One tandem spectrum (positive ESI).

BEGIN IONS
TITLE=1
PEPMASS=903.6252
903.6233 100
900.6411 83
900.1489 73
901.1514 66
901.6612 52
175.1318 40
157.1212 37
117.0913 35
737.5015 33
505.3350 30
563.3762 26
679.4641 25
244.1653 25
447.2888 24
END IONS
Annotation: Low-mass fragments fit 117.0913 C6H13O2+. Observed at 11.0 min.

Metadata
Source: Homo sapiens
Acquired on: maXis
Study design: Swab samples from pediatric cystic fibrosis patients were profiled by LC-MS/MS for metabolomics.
Method: maXis LC-MS/MS
Clinical group: pediatric cystic fibrosis
Study: Pediatric CF samples
Tags: Cystic fibrosis, pediatric
Accession: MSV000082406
